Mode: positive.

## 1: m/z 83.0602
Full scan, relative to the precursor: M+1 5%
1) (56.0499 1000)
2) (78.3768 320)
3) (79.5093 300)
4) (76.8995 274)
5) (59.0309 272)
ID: Ion C4H7N2+, likely [M+H]+ of C4H6N2; structure open. Some main peaks are unassigned, so the spectrum may be mixed. RT = 30.4 min CE 53.

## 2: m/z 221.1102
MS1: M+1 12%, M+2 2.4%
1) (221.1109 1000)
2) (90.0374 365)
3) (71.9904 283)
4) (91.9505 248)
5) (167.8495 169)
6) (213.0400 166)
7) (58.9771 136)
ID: The ion is C12H17N2S+. This scan alone may not settle the call. RT = 30.3 min CE 53.

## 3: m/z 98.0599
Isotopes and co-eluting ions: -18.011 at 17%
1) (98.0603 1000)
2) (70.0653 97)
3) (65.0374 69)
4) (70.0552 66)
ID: The ion is C5H8NO+. RT = 30.4 min CE 53.

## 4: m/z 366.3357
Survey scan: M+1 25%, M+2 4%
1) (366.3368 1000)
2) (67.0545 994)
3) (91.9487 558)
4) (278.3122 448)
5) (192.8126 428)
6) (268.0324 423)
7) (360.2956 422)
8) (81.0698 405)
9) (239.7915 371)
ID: Tentative composition C23H44NO2+. Some main peaks are unassigned, so the spectrum may be mixed. RT = 30.4 min CE 53.

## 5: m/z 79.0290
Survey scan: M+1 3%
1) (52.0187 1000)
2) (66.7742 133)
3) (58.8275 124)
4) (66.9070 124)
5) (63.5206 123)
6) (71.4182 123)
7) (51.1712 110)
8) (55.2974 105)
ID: The ion is C4H3N2+. This scan alone may not settle the call. Estimated probability 0.92. RT = 30.4 min CE 53.
Assigned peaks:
- m/z 52.0187 C3H2N+ loss of HCN
Structure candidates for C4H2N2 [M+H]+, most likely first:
- fumaronitrile, N#CC=CC#N (0.10)
- none of these (0.90)

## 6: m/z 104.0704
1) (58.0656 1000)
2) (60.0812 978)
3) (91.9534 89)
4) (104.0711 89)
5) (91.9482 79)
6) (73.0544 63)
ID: Ion C4H10NO2+, likely [M+H]+ of C4H9NO2; structure open. Estimated probability 0.86. The spectrum may be mixed. RT = 30.5 min CE 53.
Assigned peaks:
- m/z 58.0656 C3H8N+ loss of CH2O2
- m/z 60.0812 C3H10N+ loss of CO2
- m/z 104.0711 C4H10NO2+ (precursor)
Structure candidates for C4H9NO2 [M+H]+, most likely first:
- 2-aminobutyric acid, CCC(N)C(=O)O (0.12)
- Dimethylglycine, CN(C)CC(=O)O (0.07)
- N-Ethylglycine, CCNCC(=O)O (0.05)
- N-Methyl-alanine, CNC(C)C(=O)O (0.03)
- none of these (0.73)

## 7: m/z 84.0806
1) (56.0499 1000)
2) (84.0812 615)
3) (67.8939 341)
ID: The ion is C5H10N+. This scan alone may not settle the call. Estimated probability 0.98. The spectrum may be mixed. RT = 30.5 min CE 53.
Assigned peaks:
- m/z 56.0499 C3H6N+ loss of C2H4
- m/z 84.0812 C5H10N+ (precursor)
Structure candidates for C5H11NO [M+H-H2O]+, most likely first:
- N-Butylformamide, CCCCNC=O (0.16)
- Diethylformamide, CCN(C=O)CC (0.03)
- none of these (0.81)

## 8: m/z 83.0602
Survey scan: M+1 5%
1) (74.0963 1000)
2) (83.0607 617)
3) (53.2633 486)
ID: The ion is C4H7N2+. This scan alone may not settle the call. Some main peaks are unassigned, so the spectrum may be mixed. RT = 30.3 min CE 53.

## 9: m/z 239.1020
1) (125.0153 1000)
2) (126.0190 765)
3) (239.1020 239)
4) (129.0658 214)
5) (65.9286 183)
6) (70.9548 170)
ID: Tentative composition C11H15N2O4+. Some main peaks are unassigned, so the spectrum may be mixed. RT = 30.4 min CE 53.

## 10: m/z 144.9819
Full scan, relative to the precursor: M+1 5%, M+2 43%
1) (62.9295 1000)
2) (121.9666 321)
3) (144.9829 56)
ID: Reads as inorganic or metal-containing ion. Estimated probability 0.65. RT = 30.5 min CE 53.

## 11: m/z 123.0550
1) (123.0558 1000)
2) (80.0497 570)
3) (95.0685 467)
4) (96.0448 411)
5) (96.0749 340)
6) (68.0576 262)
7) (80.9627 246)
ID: C6H6N2O, seen as [M+H]+; assigned to Nicotinamide, NC(=O)c1cccnc1. The spectrum may be mixed. RT = 30.3 min CE 53.

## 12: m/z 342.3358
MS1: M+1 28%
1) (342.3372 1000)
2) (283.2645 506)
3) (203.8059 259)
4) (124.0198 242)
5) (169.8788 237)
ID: Tentative composition C21H44NO2+. RT = 30.5 min CE 53.

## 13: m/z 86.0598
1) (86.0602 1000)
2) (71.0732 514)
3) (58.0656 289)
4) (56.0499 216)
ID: Ion C4H8NO+, likely [M+H]+ of C4H7NO; structure open. RT = 30.5 min CE 53.

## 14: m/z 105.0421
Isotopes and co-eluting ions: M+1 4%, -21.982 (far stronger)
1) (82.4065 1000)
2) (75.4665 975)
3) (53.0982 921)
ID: The ion is C4H6N2Na+. This ion alone may not settle the call. Some main peaks are unassigned, so the spectrum may be mixed. RT = 30.5 min CE 53.

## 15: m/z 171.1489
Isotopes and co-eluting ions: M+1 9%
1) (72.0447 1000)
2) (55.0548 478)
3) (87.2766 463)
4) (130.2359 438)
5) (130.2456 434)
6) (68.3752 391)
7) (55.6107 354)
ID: The ion is C9H19N2O+. This scan alone may not settle the call. Some main peaks are unassigned, so the spectrum may be mixed. RT = 30.5 min CE 53.

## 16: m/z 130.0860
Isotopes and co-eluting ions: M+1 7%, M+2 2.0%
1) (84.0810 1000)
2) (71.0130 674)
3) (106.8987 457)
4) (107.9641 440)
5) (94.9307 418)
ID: Ion C6H12NO2+, likely [M+H]+ of C6H11NO2; structure open. Estimated probability 0.77. RT = 30.3 min CE 53.
Assigned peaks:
- m/z 71.0130 C3H3O2+ loss of C3H9N
- m/z 84.0810 C5H10N+ loss of CH2O2
Structure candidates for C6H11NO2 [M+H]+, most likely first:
- Pipecolic acid, O=C(O)C1CCCCN1 (0.11)
- cycloleucine, NC1(C(=O)O)CCCC1 (0.04)
- none of these (0.85)

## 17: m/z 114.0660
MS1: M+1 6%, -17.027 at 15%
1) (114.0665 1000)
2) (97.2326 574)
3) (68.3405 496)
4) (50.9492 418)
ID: Tentative composition C4H8N3O+. This scan alone may not settle the call. RT = 30.4 min CE 53.

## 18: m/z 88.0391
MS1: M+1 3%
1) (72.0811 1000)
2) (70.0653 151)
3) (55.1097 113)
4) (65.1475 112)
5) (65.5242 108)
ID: Tentative composition C3H6NO2+. Some main peaks are unassigned, so the spectrum may be mixed. RT = 30.3 min CE 53.

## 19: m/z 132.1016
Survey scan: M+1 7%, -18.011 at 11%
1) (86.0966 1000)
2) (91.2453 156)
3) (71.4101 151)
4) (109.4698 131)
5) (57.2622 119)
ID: Ion C6H14NO2+, likely [M+H]+ of C6H13NO2; structure open. Likely class: Carboxylic acids and derivatives. This scan alone may not settle the call. Estimated probability 0.92. RT = 30.3 min CE 53.
Assigned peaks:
- m/z 86.0966 C5H12N+ loss of CH2O2
Structure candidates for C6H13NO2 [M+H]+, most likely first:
- Leucine, CC(C)CC(N)C(=O)O (0.42)
- Isoleucine, CCC(C)C(N)C(=O)O (0.11)
- Norleucine, CCCCC(N)C(=O)O (0.03)
- none of these (0.44)

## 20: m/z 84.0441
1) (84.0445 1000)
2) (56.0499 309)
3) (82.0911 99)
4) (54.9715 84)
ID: Ion C4H6NO+, likely [M+H]+ of C4H5NO; structure open. Estimated probability 0.88. The spectrum may be mixed. RT = 30.3 min CE 53.
Assigned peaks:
- m/z 56.0499 C3H6N+ loss of CO
- m/z 84.0445 C4H6NO+ (precursor)

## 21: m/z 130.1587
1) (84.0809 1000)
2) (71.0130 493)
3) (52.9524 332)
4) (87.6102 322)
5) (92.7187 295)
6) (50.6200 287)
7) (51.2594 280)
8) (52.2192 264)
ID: The ion is C8H20N+. Some main peaks are unassigned, so the spectrum may be mixed. The spectrum may be mixed. RT = 30.3 min CE 53.

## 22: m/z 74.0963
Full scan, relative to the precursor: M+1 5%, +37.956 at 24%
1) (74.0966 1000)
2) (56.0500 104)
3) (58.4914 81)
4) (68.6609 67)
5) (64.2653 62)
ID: The ion is C4H12N+. This scan alone may not settle the call. RT = 30.5 min CE 53.

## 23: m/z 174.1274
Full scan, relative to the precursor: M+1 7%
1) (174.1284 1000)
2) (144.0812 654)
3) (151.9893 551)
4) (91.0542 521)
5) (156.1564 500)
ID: Ion C12H16N+, likely [M+H]+ of C12H15N; structure open. Estimated probability 0.77. RT = 30.5 min CE 53.
Assigned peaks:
- m/z 91.0542 C7H7+ loss of C5H9N
- m/z 144.0812 C10H10N+ loss of C2H6
- m/z 174.1284 C12H16N+ (precursor)
Structure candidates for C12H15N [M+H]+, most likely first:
- C#CCNC(C)Cc1ccccc1 (0.34)
- 2-ethenyl-4-methyl-1-[(1Z)-2-methylbuta-1,3-dienyl]pyrrole, C=CC(C)=Cn1cc(C)cc1C=C (0.04)
- CC=C(C)C=C1C=CC=CC1=NC (0.04)
- none of these (0.58)

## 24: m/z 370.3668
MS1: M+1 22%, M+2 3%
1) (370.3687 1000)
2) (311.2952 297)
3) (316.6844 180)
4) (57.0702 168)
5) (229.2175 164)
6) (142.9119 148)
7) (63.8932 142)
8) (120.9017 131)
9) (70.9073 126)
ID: Tentative composition C23H48NO2+. RT = 30.4 min CE 53.

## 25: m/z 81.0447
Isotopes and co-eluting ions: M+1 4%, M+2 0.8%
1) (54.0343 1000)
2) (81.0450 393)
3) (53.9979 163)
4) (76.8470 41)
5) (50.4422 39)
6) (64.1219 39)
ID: Ion C4H5N2+, likely [M+H]+ of C4H4N2; structure open. Estimated probability 0.88. RT = 30.4 min CE 53.
Assigned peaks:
- m/z 54.0343 C3H4N+ loss of HCN
- m/z 81.0450 C4H5N2+ (precursor)
Structure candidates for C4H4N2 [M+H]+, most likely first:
- Pyrimidine, c1cncnc1 (0.29)
- Pyridazine, c1ccnnc1 (0.07)
- Pyrazine, c1cnccn1 (0.07)
- none of these (0.57)

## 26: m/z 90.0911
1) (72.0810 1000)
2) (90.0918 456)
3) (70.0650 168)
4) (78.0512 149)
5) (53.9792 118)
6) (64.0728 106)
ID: Ion C4H12NO+, likely [M+H]+ of C4H11NO; structure open. Estimated probability 0.77. The spectrum may be mixed. RT = 30.2 min CE 53.
Assigned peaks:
- m/z 72.0810 C4H10N+ loss of H2O
- m/z 90.0918 C4H12NO+ (precursor)
Structure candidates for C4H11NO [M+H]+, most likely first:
- Dimethylethanolamine, CN(C)CCO (0.41)
- 2-(ethylamino)ethanol, CCNCCO (0.12)
- 3-hydroxypropyl(methanidyl)azanium, [CH2-][NH2+]CCCO (0.05)
- none of these (0.42)

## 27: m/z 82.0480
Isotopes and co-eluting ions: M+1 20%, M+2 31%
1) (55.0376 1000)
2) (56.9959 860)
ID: The ion is C4H5N2+. What was isolated is the M+1 isotope of that ion. RT = 30.4 min CE 53.

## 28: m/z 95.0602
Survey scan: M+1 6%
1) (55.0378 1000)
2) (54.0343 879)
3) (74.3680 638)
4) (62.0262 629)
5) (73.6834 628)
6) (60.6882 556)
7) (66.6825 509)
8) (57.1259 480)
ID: Tentative composition C5H7N2+. Some main peaks are unassigned, so the spectrum may be mixed. RT = 30.5 min CE 53.

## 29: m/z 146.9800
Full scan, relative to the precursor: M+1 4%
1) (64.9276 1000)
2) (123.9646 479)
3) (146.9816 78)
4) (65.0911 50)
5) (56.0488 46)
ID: Reads as inorganic or metal-containing ion. Estimated probability 0.65. RT = 30.3 min CE 53.

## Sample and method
Sample origin: Rattus norvegicus
Acquired on: Thermo Q Exactive Orbitrap
Study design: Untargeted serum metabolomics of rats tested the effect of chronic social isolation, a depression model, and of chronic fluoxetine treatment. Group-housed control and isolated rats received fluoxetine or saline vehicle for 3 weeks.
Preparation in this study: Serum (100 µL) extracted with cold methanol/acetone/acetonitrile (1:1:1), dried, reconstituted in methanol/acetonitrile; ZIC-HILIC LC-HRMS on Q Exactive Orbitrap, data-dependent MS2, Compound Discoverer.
Run details: dose: 15 mg/kg/day; material: serum; treatment: fluoxetine; time: 3 weeks treatment; health: control (group housed)
Project: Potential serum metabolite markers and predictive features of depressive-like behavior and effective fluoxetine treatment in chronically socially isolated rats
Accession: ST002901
